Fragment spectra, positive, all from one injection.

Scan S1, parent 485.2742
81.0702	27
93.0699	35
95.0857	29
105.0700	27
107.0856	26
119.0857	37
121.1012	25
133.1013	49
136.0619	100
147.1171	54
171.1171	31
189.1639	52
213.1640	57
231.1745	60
The ion is C25H41O9+. It comes off at 3.7 min.
Peak assignments: 81.0702 C6H9+; 93.0699 C7H9+; 95.0857 C7H11+; 105.0700 C8H9+; 107.0856 C8H11+; 119.0857 C9H11+; 121.1012 C9H13+; 133.1013 C10H13+; 147.1171 C11H15+; 171.1171 C13H15+; 189.1639 C14H21+; 213.1640 C16H21+; 231.1745 C16H23O+

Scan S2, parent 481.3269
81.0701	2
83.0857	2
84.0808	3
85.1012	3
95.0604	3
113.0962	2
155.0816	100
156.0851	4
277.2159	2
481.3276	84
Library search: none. Tentative formulas, best first: C26H45N2O6+ 0.45. It comes off at 3.5 min.

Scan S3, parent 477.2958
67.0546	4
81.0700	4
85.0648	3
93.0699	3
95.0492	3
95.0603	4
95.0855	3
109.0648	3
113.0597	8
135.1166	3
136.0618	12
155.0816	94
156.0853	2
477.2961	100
Best ion formula, uncertain: C29H42NaO4+. This ion alone may not settle the call. Some main peaks are unassigned, so the spectrum may be mixed. It comes off at 3.4 min.

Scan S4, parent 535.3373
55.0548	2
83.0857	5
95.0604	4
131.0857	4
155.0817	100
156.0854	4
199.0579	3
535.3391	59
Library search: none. Tentative formulas, best first: C29H47N2O7+ 0.50. Assuming C29H47N2O7+: assigned ions: 155.0817 C7H11N2O2+, 83.0857 C6H11+. It comes off at 3.7 min.

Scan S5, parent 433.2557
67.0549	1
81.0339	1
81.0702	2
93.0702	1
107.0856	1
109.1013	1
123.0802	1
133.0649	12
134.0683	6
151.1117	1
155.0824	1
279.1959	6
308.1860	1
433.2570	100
Best ion formula, uncertain: C23H38NaO6+. This ion alone may not settle the call. It comes off at 3.6 min.
Peak assignments: 67.0549 C5H7+; 81.0339 C5H5O+; 81.0702 C6H9+; 93.0702 C7H9+; 107.0856 C8H11+; 109.1013 C8H13+; 123.0802 C8H11O+; 133.0649 C9H9O+; 151.1117 C10H15O+; 279.1959 C17H27O3+; 433.2570 C23H38NaO6+ precursor

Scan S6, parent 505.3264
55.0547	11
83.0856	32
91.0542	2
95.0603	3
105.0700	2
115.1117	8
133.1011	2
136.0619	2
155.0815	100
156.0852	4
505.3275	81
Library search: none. Tentative formulas, best first: C28H45N2O6+ 0.46. Small ions: 83.0856 C6H11+, 55.0547 C4H7+. It comes off at 3.5 min.

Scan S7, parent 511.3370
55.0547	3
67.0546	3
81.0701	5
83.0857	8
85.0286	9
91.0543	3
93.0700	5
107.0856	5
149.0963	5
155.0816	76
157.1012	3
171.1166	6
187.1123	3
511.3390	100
Best ion formula, uncertain: C27H47N2O7+. It comes off at 3.8 min.
Peak assignments: 81.0701 C6H9+; 83.0857 C6H11+; 85.0286 C4H5O2+; 93.0700 C7H9+; 107.0856 C8H11+; 149.0963 C10H13O+; 155.0816 C7H11N2O2+; 157.1012 C12H13+; 171.1166 C13H15+; 511.3390 C27H47N2O7+ precursor

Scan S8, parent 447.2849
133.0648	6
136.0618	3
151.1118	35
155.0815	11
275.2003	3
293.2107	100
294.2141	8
Best ion formula, uncertain: C25H39N2O5+. It comes off at 3.5 min.
Peak assignments: 133.0648 C9H9O+; 151.1118 C10H15O+; 155.0815 C7H11N2O2+; 293.2107 C18H29O3+

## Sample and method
Source given for the study: environmental samples
Instrument: Q Exactive
Preparation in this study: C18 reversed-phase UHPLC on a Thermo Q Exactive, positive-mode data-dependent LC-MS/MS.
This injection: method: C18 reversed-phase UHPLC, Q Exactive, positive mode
Project: EMP 500 Metabolomics
Keywords: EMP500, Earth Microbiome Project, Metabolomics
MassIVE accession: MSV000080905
